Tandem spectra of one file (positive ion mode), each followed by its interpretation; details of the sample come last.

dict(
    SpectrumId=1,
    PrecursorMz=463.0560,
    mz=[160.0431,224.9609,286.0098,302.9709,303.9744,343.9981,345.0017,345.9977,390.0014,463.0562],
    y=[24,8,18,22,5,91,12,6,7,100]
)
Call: Peaks explained: 343.9981 C15H10N3OS3+, 302.9709 C13H7N2OS3+, 160.0431 C6H10NO2S+. Tentative composition C19H19N4O4S3+. Retention time: 581 s.
Possible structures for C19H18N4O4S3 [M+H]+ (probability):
O=C(NCC(O)CO)C1CSC(c2csc(-c3csc(-c4ccccc4O)n3)n2)=N1 (in silico), p=0.17
none of these, p=0.83

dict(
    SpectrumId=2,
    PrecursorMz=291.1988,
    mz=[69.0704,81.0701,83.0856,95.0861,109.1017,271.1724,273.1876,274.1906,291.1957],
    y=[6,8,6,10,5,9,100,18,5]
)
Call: Losses from the precursor: H2O to 273.1876. C15H31O3S+; most likely C15H30O3S as [M+H]+. No structure assigned. Retention time: 592 s.

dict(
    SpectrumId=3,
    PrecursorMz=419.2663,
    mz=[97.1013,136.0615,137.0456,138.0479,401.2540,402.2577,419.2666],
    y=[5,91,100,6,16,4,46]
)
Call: Low-mass fragments fit 137.0456 C5H5N4O+, 136.0615 C5H6N5+, 97.1013 C7H13+. Possible markers: 136.0615 (protonated adenine). Retention time: 597 s.

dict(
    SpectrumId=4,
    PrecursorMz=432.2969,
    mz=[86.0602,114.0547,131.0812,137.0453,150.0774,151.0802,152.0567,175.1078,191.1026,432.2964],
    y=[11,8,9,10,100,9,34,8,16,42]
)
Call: Low-mass fragments fit 150.0774 C6H8N5+, 137.0453 C5H5N4O+, 131.0812 C5H11N2O2+, 114.0547 C5H8NO2+, 86.0602 C4H8NO+. Retention time: 601 s.

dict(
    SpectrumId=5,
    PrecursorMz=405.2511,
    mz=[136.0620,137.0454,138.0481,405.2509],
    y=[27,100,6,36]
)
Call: Low-mass fragments fit 137.0454 C5H5N4O+, 136.0620 C5H6N5+. Possible markers: 136.0620 (protonated adenine). Retention time: 601 s.

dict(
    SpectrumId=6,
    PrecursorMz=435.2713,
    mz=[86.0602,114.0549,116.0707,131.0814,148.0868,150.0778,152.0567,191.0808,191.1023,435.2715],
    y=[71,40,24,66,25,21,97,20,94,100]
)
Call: Low-mass fragments fit 148.0868 C8H10N3+, 131.0814 C5H11N2O2+, 116.0707 C5H10NO2+, 114.0549 C5H8NO2+, 86.0602 C4H8NO+. Ranked ion formulas (unconfirmed): C21H35N6O4+ (score 0.16, explains 89%). Retention time: 601 s.

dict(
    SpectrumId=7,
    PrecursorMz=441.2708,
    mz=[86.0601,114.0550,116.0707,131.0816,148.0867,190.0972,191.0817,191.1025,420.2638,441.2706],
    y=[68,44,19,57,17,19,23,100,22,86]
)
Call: Low-mass fragments fit 148.0867 C8H10N3+, 131.0816 C5H11N2O2+, 116.0707 C5H10NO2+, 114.0550 C5H8NO2+, 86.0601 C4H8NO+. Ranked ion formulas (unconfirmed): C21H37N4O6+ (score 0.19, explains 92%). Retention time: 602 s.

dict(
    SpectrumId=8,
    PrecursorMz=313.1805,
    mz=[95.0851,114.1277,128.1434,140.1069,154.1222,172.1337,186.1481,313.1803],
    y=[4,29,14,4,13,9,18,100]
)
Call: Tentative composition C15H30NaO3S+. This ion alone may not settle the call. Retention time: 603 s.

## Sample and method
Organism: Pseudoalteromonas
Acquired on: impact II
Extract: dried (lyophilized) material
Material: bacterial culture from coral isolate
MassIVE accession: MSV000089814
